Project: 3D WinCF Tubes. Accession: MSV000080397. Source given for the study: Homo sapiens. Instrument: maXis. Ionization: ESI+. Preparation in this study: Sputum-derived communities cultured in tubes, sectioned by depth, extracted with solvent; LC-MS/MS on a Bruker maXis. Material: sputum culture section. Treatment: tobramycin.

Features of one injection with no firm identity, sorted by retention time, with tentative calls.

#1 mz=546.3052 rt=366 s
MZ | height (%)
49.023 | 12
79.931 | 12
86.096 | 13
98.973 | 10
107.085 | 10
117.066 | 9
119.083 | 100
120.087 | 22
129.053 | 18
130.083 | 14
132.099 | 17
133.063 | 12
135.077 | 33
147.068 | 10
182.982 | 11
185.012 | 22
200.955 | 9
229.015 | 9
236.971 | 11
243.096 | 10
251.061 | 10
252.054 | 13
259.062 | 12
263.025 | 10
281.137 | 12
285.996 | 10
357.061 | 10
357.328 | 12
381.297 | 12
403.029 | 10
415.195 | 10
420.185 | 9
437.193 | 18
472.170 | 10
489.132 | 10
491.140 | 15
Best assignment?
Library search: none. Formula: undetermined. Small ions: 107.085 C8H11+, 86.096 C5H12N+.

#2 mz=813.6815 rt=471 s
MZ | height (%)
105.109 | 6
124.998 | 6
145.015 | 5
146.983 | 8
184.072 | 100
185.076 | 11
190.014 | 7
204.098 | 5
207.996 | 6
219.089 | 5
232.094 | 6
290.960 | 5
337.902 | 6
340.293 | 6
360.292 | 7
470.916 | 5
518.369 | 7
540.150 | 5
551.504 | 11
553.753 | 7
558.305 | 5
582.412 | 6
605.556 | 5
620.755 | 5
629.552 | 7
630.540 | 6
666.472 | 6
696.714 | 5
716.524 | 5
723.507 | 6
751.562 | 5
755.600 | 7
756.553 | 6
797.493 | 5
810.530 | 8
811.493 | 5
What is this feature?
Likely the lipid SM 42:2;O2 (C47H93N2O6P, [M+H]+). (p = 0.74).
Annotated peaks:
  124.998 = C4HN2O3+
  146.983 = C4H4O4P+
  755.600 = C43H84N2O6P+ (loss of C4H10)

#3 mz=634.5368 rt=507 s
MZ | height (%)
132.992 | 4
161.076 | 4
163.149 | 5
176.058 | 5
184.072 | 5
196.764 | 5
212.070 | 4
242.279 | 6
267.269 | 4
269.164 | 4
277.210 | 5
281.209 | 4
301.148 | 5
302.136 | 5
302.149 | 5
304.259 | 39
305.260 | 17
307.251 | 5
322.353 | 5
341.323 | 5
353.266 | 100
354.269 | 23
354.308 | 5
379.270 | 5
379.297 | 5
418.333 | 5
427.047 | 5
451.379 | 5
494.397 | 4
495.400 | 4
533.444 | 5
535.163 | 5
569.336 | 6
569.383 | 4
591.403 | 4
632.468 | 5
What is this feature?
Ion formula probably C39H72NO5+. A better scan would help confirm this. (p = 0.85).
Annotated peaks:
  267.269 = C18H35O+
  281.209 = C17H29O3+
  353.266 = C21H37O4+
  418.333 = C26H44NO3+
  451.379 = C28H51O4+

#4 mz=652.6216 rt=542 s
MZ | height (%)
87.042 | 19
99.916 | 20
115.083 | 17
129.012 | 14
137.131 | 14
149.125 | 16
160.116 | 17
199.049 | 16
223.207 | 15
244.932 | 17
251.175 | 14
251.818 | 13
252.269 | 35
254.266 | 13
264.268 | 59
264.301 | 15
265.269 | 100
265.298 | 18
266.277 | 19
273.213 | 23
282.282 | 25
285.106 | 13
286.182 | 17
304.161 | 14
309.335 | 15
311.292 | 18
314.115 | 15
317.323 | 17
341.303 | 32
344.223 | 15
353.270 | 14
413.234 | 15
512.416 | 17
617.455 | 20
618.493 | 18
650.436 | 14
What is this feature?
Ion formula probably C41H82NO4+. Some main peaks are unassigned, so the spectrum may be mixed.

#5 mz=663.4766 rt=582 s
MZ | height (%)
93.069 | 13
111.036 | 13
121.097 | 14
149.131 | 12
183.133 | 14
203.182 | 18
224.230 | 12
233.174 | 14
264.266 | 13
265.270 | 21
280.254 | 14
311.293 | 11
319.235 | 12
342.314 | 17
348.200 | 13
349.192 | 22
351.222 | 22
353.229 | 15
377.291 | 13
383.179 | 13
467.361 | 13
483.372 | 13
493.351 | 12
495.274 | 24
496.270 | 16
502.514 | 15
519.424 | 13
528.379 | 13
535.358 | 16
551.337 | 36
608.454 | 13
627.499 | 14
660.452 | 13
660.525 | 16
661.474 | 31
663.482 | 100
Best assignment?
Ion formula probably C37H68NaO8+. This spectrum alone may not be enough to confirm it.

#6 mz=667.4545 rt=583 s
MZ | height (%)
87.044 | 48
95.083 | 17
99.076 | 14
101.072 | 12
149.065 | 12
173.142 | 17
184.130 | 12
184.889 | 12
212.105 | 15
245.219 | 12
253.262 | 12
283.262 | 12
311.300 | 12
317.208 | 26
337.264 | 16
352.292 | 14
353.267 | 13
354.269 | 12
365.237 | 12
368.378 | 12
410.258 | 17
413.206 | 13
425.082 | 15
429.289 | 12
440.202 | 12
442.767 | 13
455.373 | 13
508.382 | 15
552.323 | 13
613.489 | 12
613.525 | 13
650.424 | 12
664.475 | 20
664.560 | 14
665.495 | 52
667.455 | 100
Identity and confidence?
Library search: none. Formula: undetermined. Losses from the precursor: NH3 to 650.424. Small ions: 87.044 C4H7O2+.

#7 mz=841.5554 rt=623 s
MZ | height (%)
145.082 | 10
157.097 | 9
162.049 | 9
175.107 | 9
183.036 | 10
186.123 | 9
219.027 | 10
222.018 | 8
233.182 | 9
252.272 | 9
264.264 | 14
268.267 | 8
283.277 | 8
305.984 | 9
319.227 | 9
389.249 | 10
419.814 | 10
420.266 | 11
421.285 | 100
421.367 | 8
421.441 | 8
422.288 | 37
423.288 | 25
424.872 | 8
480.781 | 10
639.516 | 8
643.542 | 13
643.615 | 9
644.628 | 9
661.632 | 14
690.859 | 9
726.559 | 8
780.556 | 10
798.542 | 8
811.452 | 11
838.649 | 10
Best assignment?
Ion formula probably C54H73N4O4+. A better scan would help confirm this. (p = 0.75).
Annotated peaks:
  157.097 = C7H13N2O2+
  175.107 = C7H15N2O3+
  186.123 = C8H16N3O2+
  319.227 = C20H31O3+
  389.249 = C27H33O2+
  421.367 = C27H49O3+
  421.441 = C29H57O+
  423.288 = C28H39O3+
  726.559 = C52H72NO+

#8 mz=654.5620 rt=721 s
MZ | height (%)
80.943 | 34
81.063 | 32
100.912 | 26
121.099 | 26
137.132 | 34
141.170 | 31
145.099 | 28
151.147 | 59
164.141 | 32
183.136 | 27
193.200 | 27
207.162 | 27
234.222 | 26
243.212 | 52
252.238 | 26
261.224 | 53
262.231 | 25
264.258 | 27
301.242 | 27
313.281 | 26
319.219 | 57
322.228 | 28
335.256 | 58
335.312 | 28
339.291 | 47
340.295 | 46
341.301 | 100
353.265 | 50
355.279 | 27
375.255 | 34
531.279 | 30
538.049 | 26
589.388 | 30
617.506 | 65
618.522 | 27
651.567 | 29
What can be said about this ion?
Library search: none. Formula: undetermined. Small ions: 137.132 C10H17+.

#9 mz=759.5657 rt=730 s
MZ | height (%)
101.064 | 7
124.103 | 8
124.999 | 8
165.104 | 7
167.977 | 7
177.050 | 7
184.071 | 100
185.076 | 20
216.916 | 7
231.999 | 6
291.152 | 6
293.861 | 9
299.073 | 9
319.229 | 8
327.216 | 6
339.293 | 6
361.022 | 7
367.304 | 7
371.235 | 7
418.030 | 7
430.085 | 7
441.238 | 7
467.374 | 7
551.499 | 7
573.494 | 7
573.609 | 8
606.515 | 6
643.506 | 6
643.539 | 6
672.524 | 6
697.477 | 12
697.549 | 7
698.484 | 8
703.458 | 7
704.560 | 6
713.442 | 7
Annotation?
Ion formula probably C41H80N2O8P+.
Annotated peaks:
  124.999 = C2H6O4P+
  177.050 = C5H9N2O5+
  231.999 = C7H7NO6P+
  441.238 = C18H38N2O8P+
  551.499 = C35H67O4+
  573.609 = C39H77N2+
  704.560 = C39H79NO7P+ (loss of C2HNO)

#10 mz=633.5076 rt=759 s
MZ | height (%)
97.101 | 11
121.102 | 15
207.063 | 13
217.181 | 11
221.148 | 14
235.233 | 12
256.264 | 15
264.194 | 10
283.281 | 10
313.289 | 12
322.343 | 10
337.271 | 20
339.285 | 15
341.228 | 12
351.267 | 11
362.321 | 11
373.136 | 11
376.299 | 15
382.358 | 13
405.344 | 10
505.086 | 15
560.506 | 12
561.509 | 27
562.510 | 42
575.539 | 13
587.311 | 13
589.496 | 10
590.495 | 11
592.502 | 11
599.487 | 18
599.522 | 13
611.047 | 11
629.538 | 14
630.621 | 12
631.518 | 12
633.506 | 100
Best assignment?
Ion formula probably C39H69O6+.

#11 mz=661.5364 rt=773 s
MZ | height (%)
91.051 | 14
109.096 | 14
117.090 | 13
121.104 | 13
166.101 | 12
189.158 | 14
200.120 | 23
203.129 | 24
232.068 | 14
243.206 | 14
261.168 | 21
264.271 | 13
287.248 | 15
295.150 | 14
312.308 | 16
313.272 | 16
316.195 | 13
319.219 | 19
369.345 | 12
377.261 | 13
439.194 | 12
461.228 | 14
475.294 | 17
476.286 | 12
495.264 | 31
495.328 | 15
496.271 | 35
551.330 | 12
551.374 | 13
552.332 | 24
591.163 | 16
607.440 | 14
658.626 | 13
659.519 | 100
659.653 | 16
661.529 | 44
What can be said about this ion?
Ion formula probably C36H73N2O8+.

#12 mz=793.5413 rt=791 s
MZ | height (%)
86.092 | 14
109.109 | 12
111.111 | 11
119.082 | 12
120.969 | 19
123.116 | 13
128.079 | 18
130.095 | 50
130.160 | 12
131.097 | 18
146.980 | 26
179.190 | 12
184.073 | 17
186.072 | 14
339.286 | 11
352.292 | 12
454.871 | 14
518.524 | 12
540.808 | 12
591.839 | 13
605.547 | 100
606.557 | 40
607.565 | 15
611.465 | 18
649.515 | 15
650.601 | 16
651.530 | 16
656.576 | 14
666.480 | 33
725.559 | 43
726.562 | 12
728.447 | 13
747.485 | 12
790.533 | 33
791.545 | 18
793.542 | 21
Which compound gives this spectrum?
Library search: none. Formula: undetermined. Small ions: 130.160 C8H20N+, 123.116 C9H15+.
